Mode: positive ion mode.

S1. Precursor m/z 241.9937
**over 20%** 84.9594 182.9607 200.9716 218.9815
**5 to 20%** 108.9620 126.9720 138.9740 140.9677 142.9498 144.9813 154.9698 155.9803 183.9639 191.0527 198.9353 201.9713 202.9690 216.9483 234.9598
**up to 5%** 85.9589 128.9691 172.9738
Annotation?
Likely inorganic or metal-containing ion. (p = 0.80). RT = 40 s

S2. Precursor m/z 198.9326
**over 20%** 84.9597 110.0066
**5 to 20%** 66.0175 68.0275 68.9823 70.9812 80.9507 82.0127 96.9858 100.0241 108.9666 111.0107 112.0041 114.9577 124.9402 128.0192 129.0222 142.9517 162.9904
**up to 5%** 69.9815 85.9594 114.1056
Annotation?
Likely inorganic or metal-containing ion. (p = 0.80). RT = 41 s

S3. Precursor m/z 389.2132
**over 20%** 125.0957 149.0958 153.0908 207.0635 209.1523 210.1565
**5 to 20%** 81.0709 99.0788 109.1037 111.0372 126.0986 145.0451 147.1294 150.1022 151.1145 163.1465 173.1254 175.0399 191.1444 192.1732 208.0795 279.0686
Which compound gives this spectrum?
Mass differences fit C6H12O6 to 209.1523. Fragments: 209.1523 C13H21O2+, 125.0957 C8H13O+. Best ion formula, uncertain: C19H33O8+. (p = 0.78). RT = 250 s

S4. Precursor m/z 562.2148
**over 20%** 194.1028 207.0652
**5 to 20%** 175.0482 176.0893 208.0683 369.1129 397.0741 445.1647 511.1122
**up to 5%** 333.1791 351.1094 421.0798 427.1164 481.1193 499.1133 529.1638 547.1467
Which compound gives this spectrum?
Best ion formula, uncertain: C24H36NO14+. This scan alone may not settle the call. (p = 0.72). RT = 278 s

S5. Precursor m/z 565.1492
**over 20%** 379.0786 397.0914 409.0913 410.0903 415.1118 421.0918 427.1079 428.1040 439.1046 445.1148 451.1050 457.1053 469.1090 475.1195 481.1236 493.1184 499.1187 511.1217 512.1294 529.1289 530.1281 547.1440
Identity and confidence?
Mass differences fit H2O to 547.1440, 2 H2O to 529.1289, 3 H2O to 511.1217. [M+H]+ of C26H28O14; probably Isoschaftoside, O=c1cc(-c2ccc(O)cc2)oc2c(C3OC(CO)C(O)C(O)C3O)c(O)c(C3OCC(O)C(O)C3O)c(O)c12 or a near isomer. This scan alone may not settle the call. (p = 0.88). RT = 302 s.
Chance of each structure for C26H28O14 [M+H]+: Isoschaftoside, O=c1cc(-c2ccc(O)cc2)oc2c(C3OC(CO)C(O)C(O)C3O)c(O)c(C3OCC(O)C(O)C3O)c(O)c12: 0.25; Schaftoside, O=c1cc(-c2ccc(O)cc2)oc2c(C3OCC(O)C(O)C3O)c(O)c(C3OC(CO)C(O)C(O)C3O)c(O)c12: 0.22; something else: 0.53

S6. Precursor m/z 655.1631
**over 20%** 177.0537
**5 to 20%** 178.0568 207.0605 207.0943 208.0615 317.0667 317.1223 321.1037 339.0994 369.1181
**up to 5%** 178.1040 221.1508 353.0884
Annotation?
Fragments: 369.1181 C17H21O9+, 339.0994 C23H15O3+, 317.1223 C14H21O8+, 317.0667 C16H13O7+, 221.1508 C14H21O2+, 177.0537 C10H9O3+. [M+H]+ of C32H30O15; a weak lead is isorhamnetin 3-O-(6"-O-feruloyl)-glucoside, COc1cc(C=CC(=O)OCC2OC(Oc3c(-c4ccc(O)c(OC)c4)oc4cc(O)cc(O)c4c3=O)C(O)C(O)C2O)ccc1O or something close to it. (p = 0.52). RT = 513 s.
Chance of each structure for C32H30O15 [M+H]+: isorhamnetin 3-O-(6"-O-feruloyl)-glucoside, COc1cc(C=CC(=O)OCC2OC(Oc3c(-c4ccc(O)c(OC)c4)oc4cc(O)cc(O)c4c3=O)C(O)C(O)C2O)ccc1O: 0.20; COc1cc(O)c2c(=O)c(OC3OC(COC(=O)C=Cc4ccc(O)c(OC)c4)C(O)C(O)C3O)c(-c3ccc(O)c(O)c3)oc2c1 (in silico): 0.03; something else: 0.77

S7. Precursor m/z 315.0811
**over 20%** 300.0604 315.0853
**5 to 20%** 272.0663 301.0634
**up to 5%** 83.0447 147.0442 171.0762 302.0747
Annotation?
Likely metal adduct ion. (p = 0.62). RT = 729 s

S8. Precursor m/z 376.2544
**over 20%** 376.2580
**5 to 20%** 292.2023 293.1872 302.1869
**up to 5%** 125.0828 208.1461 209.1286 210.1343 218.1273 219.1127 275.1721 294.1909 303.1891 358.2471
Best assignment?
Mass differences fit H2O to 358.2471. Assigned ions: 358.2471 C21H32N3O2+, 302.1869 C17H24N3O2+, 218.1273 C12H16N3O+, 209.1286 C11H17N2O2+. Best ion formula, uncertain: C21H34N3O3+. (p = 0.63). RT = 771 s.
Chance of each structure for C21H33N3O3 [M+H]+: CC(C)(C)C(=O)Nc1cc(NC(=O)C(C)(C)C)cc(NC(=O)C(C)(C)C)c1: 0.43; CC(C)CC(=O)Nc1cc(NC(=O)C(C)(C)C)cc(NC(=O)C(C)(C)C)c1: 0.04; something else: 0.53

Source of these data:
Organism: Eremophila buirchellii
Mass spectrometer: micrOTOF-Q II
Sample: setting: eremean; material: leaf extract; phylogenetic clade: h10
Data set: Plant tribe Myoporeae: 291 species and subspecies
